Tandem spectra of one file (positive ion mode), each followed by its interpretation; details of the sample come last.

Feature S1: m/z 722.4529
87.0435 100 C4H7O2+
89.0591 25 C4H9O2+
131.0692 6 C6H11O3+
133.0853 29
-> Likely formula C32H64O16 ([M+NH4]+, ion C32H68NO16+). tR 5.0 min.

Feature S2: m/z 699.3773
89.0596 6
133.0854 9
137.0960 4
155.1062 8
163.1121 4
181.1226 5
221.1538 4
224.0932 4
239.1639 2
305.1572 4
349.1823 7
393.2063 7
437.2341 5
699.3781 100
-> Ion formula C30H60NaO16+; adduct and structure open. Another ion of the same compound would help confirm this. tR 5.1 min.

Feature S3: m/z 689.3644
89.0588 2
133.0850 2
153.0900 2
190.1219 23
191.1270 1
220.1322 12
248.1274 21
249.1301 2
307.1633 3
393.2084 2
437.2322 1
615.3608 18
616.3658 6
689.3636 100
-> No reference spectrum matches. No formula scored well. Precursor loses C2H2O3 to 615.3608. Fragments with one fitting formula: 89.0588 C4H9O2+. tR 5.1 min.

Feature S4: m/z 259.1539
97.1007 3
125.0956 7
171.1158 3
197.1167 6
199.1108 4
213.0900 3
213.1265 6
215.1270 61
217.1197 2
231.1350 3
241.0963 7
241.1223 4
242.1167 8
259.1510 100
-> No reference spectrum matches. Tentative formulas, best first: C13H23O5+ 0.56. If right, neutral C13H22O5, [M+H]+. Assuming C13H23O5+: peaks explained: 215.1270 C11H19O4+, 197.1167 C11H17O3+, 125.0956 C8H13O+, 97.1007 C7H13+. tR 5.1 min.

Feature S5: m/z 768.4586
59.0486 6 C3H7O+
87.0435 31 C4H7O2+
89.0591 81 C4H9O2+
107.0698 7 C4H11O3+
117.0540 100 C5H9O3+
131.0692 8 C6H11O3+
133.0853 82
161.0803 9 C7H13O4+
177.1112 15 C8H17O4+
-> [M+NH4]+ of C33H66O18; best candidate, uncertain: COC(=O)COCCOCCOCCOCCOCCOCCOCCOCCOCCOCCOCCOCCOCCOCCOCCO. Likely class: Carboxylic acids and derivatives. tR 5.1 min.
Structure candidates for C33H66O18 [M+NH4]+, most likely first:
COC(=O)COCCOCCOCCOCCOCCOCCOCCOCCOCCOCCOCCOCCOCCOCCOCCO: 0.51
O=C(O)CCOCCOCCOCCOCCOCCOCCOCCOCCOCCOCCOCCOCCOCCOCCOCCO: 0.09
something else: 0.40

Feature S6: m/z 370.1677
67.0538 8 C5H7+
84.0438 49 C4H6NO+
94.0644 12 C6H8N+
109.0641 11 C7H9O+
118.0315 12 C4H8NOS+
127.0747 20 C7H11O2+
128.0522 100 C6H10NS+
139.0571 4 C8H11S+
167.0520 5 C9H11OS+
184.0779 17 C9H14NOS+
220.1326 5 C13H18NO2+
254.1206 5 C13H20NO2S+
310.1469 7
370.1705 31 C18H28NO5S+ (precursor)
-> Likely formula C18H27NO5S ([M+H]+, ion C18H28NO5S+). tR 5.3 min.

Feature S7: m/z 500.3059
89.0591 6 C4H9O2+
133.0852 6
201.1113 100 C10H17O4+
245.1373 22 C12H21O5+
289.1633 20
333.1890 7
-> Likely formula C22H42O11 ([M+NH4]+, ion C22H46NO11+). tR 5.3 min.

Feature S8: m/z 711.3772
133.0860 1
135.0805 1 C9H11O+
349.1831 1 C16H29O8+
694.4066 1
711.3740 100 C31H60NaO16+ (precursor)
-> Likely formula C31H60O16 ([M+Na]+, ion C31H60NaO16+). Another ion of the same compound would help confirm this. tR 5.4 min.

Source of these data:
Source given for the study: environmental samples
Mass spectrometer: LTQ Orbitrap Elite
Extract: PPL solid-phase extraction
Material: seawater or river water
Setting: surf zone
Method: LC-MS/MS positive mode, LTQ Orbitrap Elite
Latitude and longitude as deposited: 32.63 N, 117.14 W
Data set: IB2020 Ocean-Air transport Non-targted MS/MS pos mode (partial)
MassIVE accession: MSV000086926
